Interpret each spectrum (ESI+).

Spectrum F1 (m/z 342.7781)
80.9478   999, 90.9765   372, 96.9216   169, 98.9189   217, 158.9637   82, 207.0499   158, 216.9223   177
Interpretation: Reads as inorganic or metal-containing ion. (p = 0.65). Retention time: 1.5 min.

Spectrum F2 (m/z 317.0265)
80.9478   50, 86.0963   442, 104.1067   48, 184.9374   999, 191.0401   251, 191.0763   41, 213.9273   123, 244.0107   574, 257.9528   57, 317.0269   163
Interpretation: Ion formula probably C7H16KN2NaO6P+. This ion alone may not settle the call. (p = 0.64). Retention time: 1.5 min.
Assigned peaks: 86.0963: C5H12N+; 104.1067: C5H14NO+; 184.9374: C2H4KNaO4P+ (C5H12N2O2 lost); 213.9273: C2H3KNNaO5P+ (C5H13NO lost); 244.0107: C5H13KNNaO4P+ (C2H3NO2 lost); 257.9528: C4H7KNNaO6P+ (C3H9N lost); 317.0269: C7H16KN2NaO6P+ precursor

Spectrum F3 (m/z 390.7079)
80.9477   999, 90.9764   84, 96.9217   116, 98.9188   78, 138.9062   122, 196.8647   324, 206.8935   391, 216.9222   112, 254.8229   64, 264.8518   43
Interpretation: Reads as inorganic or metal-containing ion. (p = 0.65). Retention time: 1.5 min.

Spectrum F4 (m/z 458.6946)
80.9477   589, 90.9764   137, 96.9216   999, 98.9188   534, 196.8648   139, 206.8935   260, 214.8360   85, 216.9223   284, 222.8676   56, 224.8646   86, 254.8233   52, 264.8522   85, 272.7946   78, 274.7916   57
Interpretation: Reads as inorganic or metal-containing ion. (p = 0.80). Retention time: 1.5 min.

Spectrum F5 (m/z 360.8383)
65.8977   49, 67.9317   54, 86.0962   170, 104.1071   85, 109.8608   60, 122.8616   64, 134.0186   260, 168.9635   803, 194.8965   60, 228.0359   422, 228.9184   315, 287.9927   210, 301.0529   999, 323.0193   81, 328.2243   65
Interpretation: Small ions: 104.1071 C5H14NO+, 86.0962 C5H12N+. Possible markers: 86.0962 (leucine or isoleucine immonium). No confident formula. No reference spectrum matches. Retention time: 1.5 min.

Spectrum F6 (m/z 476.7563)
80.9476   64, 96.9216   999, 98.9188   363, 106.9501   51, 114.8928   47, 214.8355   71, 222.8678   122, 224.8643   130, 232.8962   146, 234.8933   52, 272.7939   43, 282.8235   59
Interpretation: Reads as inorganic or metal-containing ion. (p = 0.80). Retention time: 1.5 min.

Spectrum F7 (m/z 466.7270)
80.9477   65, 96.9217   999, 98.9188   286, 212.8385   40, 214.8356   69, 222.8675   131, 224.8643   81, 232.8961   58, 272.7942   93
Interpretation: Reads as inorganic or metal-containing ion. (p = 0.65). Retention time: 1.5 min.

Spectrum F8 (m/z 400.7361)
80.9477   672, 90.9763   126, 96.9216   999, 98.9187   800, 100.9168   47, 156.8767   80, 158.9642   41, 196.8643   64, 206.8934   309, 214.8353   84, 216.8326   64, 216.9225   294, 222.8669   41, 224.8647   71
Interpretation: Reads as inorganic or metal-containing ion. (p = 0.65). Retention time: 1.5 min.

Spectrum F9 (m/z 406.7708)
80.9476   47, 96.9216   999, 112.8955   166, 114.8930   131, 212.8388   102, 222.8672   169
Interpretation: Reads as inorganic or metal-containing ion. (p = 0.80). Retention time: 1.5 min.

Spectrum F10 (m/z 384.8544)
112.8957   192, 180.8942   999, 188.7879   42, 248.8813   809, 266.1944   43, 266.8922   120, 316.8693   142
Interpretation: Reads as inorganic or metal-containing ion. (p = 0.80). Retention time: 1.4 min.

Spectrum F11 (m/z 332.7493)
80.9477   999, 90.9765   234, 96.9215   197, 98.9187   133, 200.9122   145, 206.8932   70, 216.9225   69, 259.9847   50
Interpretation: Reads as inorganic or metal-containing ion. (p = 0.65). Retention time: 1.5 min.

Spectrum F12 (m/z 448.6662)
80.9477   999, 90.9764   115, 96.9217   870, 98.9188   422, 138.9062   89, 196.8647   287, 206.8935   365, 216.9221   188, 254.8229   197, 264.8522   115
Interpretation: Reads as inorganic or metal-containing ion. (p = 0.65). Retention time: 1.5 min.

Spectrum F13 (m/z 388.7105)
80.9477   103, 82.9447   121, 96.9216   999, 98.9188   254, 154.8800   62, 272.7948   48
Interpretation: Reads as inorganic or metal-containing ion. (p = 0.80). Retention time: 1.5 min.

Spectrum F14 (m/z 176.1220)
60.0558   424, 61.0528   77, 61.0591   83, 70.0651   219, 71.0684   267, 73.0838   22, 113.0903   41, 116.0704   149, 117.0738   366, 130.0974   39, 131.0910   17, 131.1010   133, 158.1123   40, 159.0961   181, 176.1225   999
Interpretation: Ion formula C6H15N4O2+; adduct and structure open. The selected precursor is its M+1 isotope peak. Retention time: 1.5 min.

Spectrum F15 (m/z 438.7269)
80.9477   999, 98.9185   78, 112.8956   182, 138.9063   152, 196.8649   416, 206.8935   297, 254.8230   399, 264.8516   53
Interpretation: Reads as inorganic or metal-containing ion. (p = 0.80). Retention time: 1.5 min.

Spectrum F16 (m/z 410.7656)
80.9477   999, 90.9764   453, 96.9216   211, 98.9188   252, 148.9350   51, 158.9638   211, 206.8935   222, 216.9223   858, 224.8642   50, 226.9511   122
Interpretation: Reads as inorganic or metal-containing ion. (p = 0.65). Retention time: 1.5 min.

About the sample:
Species: Homo sapiens
Method: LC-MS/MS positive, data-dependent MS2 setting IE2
Material: plasma
Study: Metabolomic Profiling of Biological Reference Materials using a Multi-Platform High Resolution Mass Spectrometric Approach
Keywords: Metabolomics, Biofluid
